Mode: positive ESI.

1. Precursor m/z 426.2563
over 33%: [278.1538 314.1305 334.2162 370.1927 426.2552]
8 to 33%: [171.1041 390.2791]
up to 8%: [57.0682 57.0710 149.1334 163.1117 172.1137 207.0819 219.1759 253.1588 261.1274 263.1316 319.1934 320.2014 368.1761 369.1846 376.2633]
Tentative formulas, best first: C27H37ClNO+, score 0.17. Neutral losses: HCl to 390.2791, C4H8 to 370.1927. Small ions: 163.1117 C11H15O+. Elutes at 1281 s.

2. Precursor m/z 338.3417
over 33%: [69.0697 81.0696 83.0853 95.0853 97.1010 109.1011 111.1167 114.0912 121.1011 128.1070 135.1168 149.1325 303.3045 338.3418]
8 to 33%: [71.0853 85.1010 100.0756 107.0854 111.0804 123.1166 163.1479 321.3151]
Likely formula C22H43NO ([M+H]+, ion C22H44NO+). Class: Fatty Acyls. Estimated probability 0.97. Elutes at 1277 s.
Annotated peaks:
338.3418: C22H44NO+ (precursor)
321.3151: C22H41O+ (NH3 lost)
303.3045: C22H39+ (H2O + NH3 lost)
163.1479: C12H19+
149.1325: C11H17+
135.1168: C10H15+
128.1070: C7H14NO+
123.1166: C9H15+
121.1011: C9H13+
114.0912: C6H12NO+
111.1167: C8H15+
111.0804: C7H11O+
109.1011: C8H13+
107.0854: C8H11+
100.0756: C5H10NO+
97.1010: C7H13+
95.0853: C7H11+
85.1010: C6H13+
83.0853: C6H11+
81.0696: C6H9+
71.0853: C5H11+
69.0697: C5H9+

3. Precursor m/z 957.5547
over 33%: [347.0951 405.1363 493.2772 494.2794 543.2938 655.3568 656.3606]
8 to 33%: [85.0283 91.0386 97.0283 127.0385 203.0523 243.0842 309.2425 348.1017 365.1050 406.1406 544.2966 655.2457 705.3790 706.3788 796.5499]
Small ions: 127.0385 C6H7O3+, 97.0283 C5H5O2+, 91.0386 C3H7O3+, 85.0283 C4H5O2+. Elutes at 1292 s.

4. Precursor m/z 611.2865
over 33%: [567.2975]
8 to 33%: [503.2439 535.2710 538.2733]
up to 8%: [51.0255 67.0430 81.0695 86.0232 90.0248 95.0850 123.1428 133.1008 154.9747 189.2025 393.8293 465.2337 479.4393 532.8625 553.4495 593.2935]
Tentative composition C35H39N4O6+. Estimated probability 0.73. Elutes at 1265 s.
Annotated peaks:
567.2975: C34H39N4O4+ (CO2 lost)
535.2710: C33H35N4O3+ (C2H4O3 lost)
465.2337: C34H29N2+
133.1008: C10H13+
95.0850: C7H11+
86.0232: C3H4NO2+
81.0695: C6H9+
Ranked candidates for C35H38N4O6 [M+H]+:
CCC1c2cc3[nH]c4c(c3C)C(=O)C(C(=O)O)c4c3nc(cc4[nH]c(cc(n2)C1C)c(C(C)=O)c4C)C(C)C3CCC(=O)OC 0.33
C=Cc1c(C)c2cc3nc(c(CC(=O)OC)c4nc(cc5[nH]c(cc1[nH]2)c(C)c5CC)C(C)=C4C(=O)O)C(CCC(=O)O)C3C 0.10
CCc1c(C)c2[nH]c1=Cc1[nH]c3c(c1C)C(=O)C(C(=O)OC)C3=C1NC(=Cc3[nH]c(c(C=O)c3C)C=2)C(C)C1CCC(=O)OC 0.05
CCC1c2cc3[nH]c4c(c3C)C(=O)C(C(=O)OC)c4c3nc(cc4[nH]c(cc(n2)C1C)c(C(C)=O)c4C)C(C)C3CCC(=O)O 0.05
something else 0.47

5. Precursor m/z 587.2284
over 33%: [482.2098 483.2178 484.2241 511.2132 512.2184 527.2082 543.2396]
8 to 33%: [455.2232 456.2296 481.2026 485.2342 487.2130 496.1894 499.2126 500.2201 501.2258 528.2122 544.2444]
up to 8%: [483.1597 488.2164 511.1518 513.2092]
Tentative composition C35H31N4O5+. This scan alone may not settle the call. Estimated probability 0.73. Elutes at 1282 s.
Annotated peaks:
543.2396: C34H31N4O3+ (CO2 lost)
527.2082: C33H27N4O3+ (C2H4O2 lost)
511.2132: C33H27N4O2+ (C2H4O3 lost)
500.2201: C32H28N4O2+•
499.2126: C32H27N4O2+ (C3H4O3 lost)
487.2130: C31H27N4O2+
485.2342: C32H29N4O+
481.2026: C32H25N4O+
456.2296: C31H28N4+•
455.2232: C31H27N4+
Ranked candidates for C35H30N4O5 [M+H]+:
C=CC1=C(C)c2cc3[nH]c(c(C=CC(=O)O)c3C)c3c4nc(cc5[nH]c(cc1n2)c(C)c5C=C)C(C)=C4C(=O)C3C(=O)OC 0.27
something else 0.73

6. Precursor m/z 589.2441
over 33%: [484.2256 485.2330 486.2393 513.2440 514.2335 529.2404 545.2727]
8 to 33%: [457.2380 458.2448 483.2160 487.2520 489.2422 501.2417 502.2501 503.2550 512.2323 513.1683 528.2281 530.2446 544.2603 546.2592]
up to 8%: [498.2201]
Tentative formulas, best first: C30H36F3N4O3S+, score 0.14. Elutes at 1279 s.

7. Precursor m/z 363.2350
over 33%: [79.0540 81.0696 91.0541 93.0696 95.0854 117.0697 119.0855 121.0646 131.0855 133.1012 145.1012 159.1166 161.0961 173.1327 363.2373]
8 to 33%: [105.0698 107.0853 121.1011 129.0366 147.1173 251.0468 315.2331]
Tentative formulas, best first: C22H35O2S+, score 0.85. If C22H35O2S+: fragment formulas: 173.1327 C13H17+, 161.0961 C11H13O+, 159.1166 C12H15+, 147.1173 C11H15+, 145.1012 C11H13+, 133.1012 C10H13+, 131.0855 C10H11+, 129.0366 C6H9OS+, 121.1011 C9H13+, 121.0646 C8H9O+, 119.0855 C9H11+, 117.0697 C9H9+, 107.0853 C8H11+, 105.0698 C8H9+, 95.0854 C7H11+, 93.0696 C7H9+, 91.0541 C7H7+, 81.0696 C6H9+, 79.0540 C6H7+. Elutes at 1275 s.

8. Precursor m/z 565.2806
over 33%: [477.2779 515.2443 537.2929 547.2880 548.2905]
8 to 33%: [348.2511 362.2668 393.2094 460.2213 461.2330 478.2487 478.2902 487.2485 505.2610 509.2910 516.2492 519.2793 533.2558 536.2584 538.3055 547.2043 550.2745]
Likely formula C34H36N4O4 ([M+H]+, ion C34H37N4O4+). Elutes at 1301 s.

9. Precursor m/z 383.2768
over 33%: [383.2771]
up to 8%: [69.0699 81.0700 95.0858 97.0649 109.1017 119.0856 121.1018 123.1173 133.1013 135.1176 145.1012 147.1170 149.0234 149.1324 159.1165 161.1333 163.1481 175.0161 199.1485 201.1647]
Tentative composition C20H40NaO5+. Another ion of the same compound would help confirm this. Estimated probability 0.56. Elutes at 1238 s.
Annotated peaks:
383.2771: C20H40NaO5+ (precursor)
201.1647: C15H21+
199.1485: C15H19+
163.1481: C12H19+
161.1333: C12H17+
159.1165: C12H15+
149.1324: C11H17+
147.1170: C11H15+
145.1012: C11H13+
135.1176: C10H15+
133.1013: C10H13+
123.1173: C9H15+
121.1018: C9H13+
119.0856: C9H11+
109.1017: C8H13+
97.0649: C6H9O+
95.0858: C7H11+
81.0700: C6H9+
69.0699: C5H9+

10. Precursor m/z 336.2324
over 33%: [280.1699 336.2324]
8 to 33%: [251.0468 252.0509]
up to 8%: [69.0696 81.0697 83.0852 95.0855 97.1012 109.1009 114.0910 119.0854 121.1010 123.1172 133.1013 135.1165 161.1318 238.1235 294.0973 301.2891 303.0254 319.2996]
Likely formula C23H29NO ([M+H]+, ion C23H30NO+). This scan alone may not settle the call. Estimated probability 0.72. Elutes at 1304 s.
Annotated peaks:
336.2324: C23H30NO+ (precursor)
280.1699: C19H22NO+ (C4H8 lost)
238.1235: C16H16NO+ (C7H14 lost)
161.1318: C12H17+
135.1165: C10H15+
133.1013: C10H13+
123.1172: C9H15+
121.1010: C9H13+
119.0854: C9H11+
114.0910: C6H12NO+
109.1009: C8H13+
97.1012: C7H13+
95.0855: C7H11+
83.0852: C6H11+
81.0697: C6H9+
69.0696: C5H9+

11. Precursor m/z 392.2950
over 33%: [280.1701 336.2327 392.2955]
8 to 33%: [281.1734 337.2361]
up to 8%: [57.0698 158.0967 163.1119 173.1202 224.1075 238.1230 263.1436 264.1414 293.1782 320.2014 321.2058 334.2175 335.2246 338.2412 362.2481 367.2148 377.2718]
Likely formula C27H37NO ([M+H]+, ion C27H38NO+). Estimated probability 0.79. Elutes at 1302 s.
Annotated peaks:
392.2955: C27H38NO+ (precursor)
336.2327: C23H30NO+ (C4H8 lost)
320.2014: C22H26NO+ (C5H12 lost)
280.1701: C19H22NO+

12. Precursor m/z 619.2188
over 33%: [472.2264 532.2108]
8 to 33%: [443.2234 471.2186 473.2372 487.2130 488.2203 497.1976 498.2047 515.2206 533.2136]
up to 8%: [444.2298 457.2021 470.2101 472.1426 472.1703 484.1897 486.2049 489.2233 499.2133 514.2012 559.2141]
Tentative formulas, best first: C26H44KO12S+, score 0.08. Elutes at 1252 s.

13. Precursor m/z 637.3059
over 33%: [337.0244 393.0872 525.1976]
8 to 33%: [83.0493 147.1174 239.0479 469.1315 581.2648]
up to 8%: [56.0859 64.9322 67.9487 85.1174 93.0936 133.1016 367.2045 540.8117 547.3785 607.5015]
Tentatively CC(C)(C)c1ccc(OP2(=O)OCC3(CO2)COP(=O)(Oc2ccc(C(C)(C)C)cc2C(C)(C)C)OC3)c(C(C)(C)C)c1 (C33H50O8P2, [M+H]+). This scan alone may not settle the call. Estimated probability 0.60. Elutes at 1253 s.
Annotated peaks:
393.0872: C15H23O8P2+
337.0244: C11H15O8P2+
147.1174: C11H15+
133.1016: C10H13+
83.0493: C5H7O+
Ranked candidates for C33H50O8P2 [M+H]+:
CC(C)(C)c1ccc(OP2(=O)OCC3(CO2)COP(=O)(Oc2ccc(C(C)(C)C)cc2C(C)(C)C)OC3)c(C(C)(C)C)c1 0.60
something else 0.40

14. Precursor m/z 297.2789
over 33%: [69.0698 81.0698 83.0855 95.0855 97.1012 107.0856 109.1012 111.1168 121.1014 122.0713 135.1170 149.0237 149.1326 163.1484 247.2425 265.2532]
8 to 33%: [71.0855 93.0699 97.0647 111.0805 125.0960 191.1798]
Likely formula C19H36O2 ([M+H]+, ion C19H37O2+). Estimated probability 0.83. Elutes at 1251 s.
Annotated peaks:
265.2532: C18H33O+ (CH4O lost)
247.2425: C18H31+ (CH6O2 lost)
163.1484: C12H19+
149.1326: C11H17+
135.1170: C10H15+
125.0960: C8H13O+
121.1014: C9H13+
111.1168: C8H15+
111.0805: C7H11O+
109.1012: C8H13+
107.0856: C8H11+
97.1012: C7H13+
97.0647: C6H9O+
95.0855: C7H11+
93.0699: C7H9+
83.0855: C6H11+
81.0698: C6H9+
71.0855: C5H11+
69.0698: C5H9+

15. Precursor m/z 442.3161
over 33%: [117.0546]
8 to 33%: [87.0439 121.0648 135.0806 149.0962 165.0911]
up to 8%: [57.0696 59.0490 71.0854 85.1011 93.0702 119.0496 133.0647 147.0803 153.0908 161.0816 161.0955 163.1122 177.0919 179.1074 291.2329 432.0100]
[M+NH4]+ of C24H40O6; a weak lead is CCCCCCCCCc1ccc(OCCOCCOCCOCC(=O)OC)cc1 or something close to it. Estimated probability 0.52. Elutes at 1233 s.
Annotated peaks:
165.0911: C10H13O2+
149.0962: C10H13O+
135.0806: C9H11O+
121.0648: C8H9O+
117.0546: C5H9O3+
87.0439: C4H7O2+
85.1011: C6H13+
71.0854: C5H11+
59.0490: C3H7O+
Ranked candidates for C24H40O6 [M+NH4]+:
CCCCCCCCCc1ccc(OCCOCCOCCOCC(=O)OC)cc1 0.43
CCCCCCC(C)(C)c1ccc(OCCOCCOCCOCC(=O)OC)cc1 (in silico) 0.04
something else 0.53

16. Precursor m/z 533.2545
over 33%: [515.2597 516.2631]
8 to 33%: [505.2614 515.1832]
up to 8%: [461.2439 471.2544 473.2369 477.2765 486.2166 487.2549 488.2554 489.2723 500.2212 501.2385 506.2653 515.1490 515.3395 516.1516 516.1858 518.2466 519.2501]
Tentative composition C33H33N4O3+. This scan alone may not settle the call. Some main peaks are unassigned, so the spectrum may be mixed. Elutes at 1278 s.

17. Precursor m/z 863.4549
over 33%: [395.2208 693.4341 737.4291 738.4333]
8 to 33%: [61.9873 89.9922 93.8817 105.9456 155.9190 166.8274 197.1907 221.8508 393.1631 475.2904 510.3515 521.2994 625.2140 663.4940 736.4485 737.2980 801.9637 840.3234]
Ion formula C47H68NaO13+; adduct and structure open. Another ion of the same compound would help confirm this. Elutes at 1262 s.

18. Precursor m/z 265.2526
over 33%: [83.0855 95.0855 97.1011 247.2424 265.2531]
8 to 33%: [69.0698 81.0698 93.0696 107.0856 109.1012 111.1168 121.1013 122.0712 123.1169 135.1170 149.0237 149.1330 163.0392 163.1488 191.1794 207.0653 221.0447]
Likely formula C18H34O2 ([M+H-H2O]+, ion C18H33O+). Estimated probability 0.80. Elutes at 1241 s.
Annotated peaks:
265.2531: C18H33O+ (precursor)
247.2424: C18H31+ (H2O lost)
191.1794: C14H23+ (C4H10O lost)
163.1488: C12H19+
149.1330: C11H17+
135.1170: C10H15+
123.1169: C9H15+
121.1013: C9H13+
111.1168: C8H15+
109.1012: C8H13+
107.0856: C8H11+
97.1011: C7H13+
95.0855: C7H11+
93.0696: C7H9+
83.0855: C6H11+
81.0698: C6H9+
69.0698: C5H9+

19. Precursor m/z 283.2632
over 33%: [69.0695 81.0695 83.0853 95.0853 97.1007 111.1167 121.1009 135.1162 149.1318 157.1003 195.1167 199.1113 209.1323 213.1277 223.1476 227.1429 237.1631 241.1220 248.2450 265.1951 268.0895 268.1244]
Tentative composition C18H35O2+. Elutes at 1240 s.

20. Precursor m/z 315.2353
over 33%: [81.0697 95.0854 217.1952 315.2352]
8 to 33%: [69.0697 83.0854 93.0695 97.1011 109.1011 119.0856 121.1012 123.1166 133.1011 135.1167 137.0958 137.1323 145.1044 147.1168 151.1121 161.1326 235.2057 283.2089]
Tentative formulas, best first: C18H35O2S+, score 0.89. If C18H35O2S+: fragment formulas: 283.2089 C17H31OS+, 235.2057 C16H27O+, 217.1952 C16H25+, 161.1326 C12H17+, 151.1121 C10H15O+, 147.1168 C11H15+, 145.1044 C8H17S+, 137.1323 C10H17+, 137.0958 C9H13O+, 135.1167 C10H15+, 133.1011 C10H13+, 123.1166 C9H15+, 121.1012 C9H13+, 119.0856 C9H11+, 109.1011 C8H13+, 97.1011 C7H13+, 95.0854 C7H11+, 93.0695 C7H9+, 83.0854 C6H11+, 81.0697 C6H9+, 69.0697 C5H9+. Neutral losses: CH4O to 283.2089. Elutes at 1285 s.

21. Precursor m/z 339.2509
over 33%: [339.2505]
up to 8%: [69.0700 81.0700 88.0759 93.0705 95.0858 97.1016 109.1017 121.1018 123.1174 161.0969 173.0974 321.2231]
[M+Na]+ of C18H36O4; a weak lead is 9,10-Dihydroxystearic acid, CCCCCCCCC(O)C(O)CCCCCCCC(=O)O or something close to it. This scan alone may not settle the call. Estimated probability 0.57. Elutes at 1248 s.
Annotated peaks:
339.2505: C18H36NaO4+ (precursor)
123.1174: C9H15+
121.1018: C9H13+
109.1017: C8H13+
97.1016: C7H13+
95.0858: C7H11+
93.0705: C7H9+
81.0700: C6H9+
69.0700: C5H9+
Ranked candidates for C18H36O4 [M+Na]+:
9,10-Dihydroxystearic acid, CCCCCCCCC(O)C(O)CCCCCCCC(=O)O 0.57
9,18-dihydroxyoctadecanoic acid, O=C(O)CCCCCCCC(O)CCCCCCCCCO 0.03
10,18-dihydroxyoctadecanoic acid, O=C(O)CCCCCCCCC(O)CCCCCCCCO 0.03
something else 0.37

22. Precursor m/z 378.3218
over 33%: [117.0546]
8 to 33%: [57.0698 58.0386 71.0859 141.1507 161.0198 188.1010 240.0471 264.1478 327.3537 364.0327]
Likely formula C20H40O5 ([M+NH4]+, ion C20H44NO5+). This scan alone may not settle the call. Estimated probability 0.84. Elutes at 1246 s.
Annotated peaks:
117.0546: C5H9O3+
71.0859: C5H11+
57.0698: C4H9+
Ranked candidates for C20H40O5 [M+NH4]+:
methyl 2-[2-(2-tridecoxyethoxy)ethoxy]acetate, CCCCCCCCCCCCCOCCOCCOCC(=O)OC 0.43
something else 0.57

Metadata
Source given for the study: environmental samples
Acquired on: Q Exactive
Preparation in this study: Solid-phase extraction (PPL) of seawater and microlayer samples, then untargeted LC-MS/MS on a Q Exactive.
Setting: seaspray mesocosm
Extract: solid-phase extraction (PPL)
Material: total organic matter
Title: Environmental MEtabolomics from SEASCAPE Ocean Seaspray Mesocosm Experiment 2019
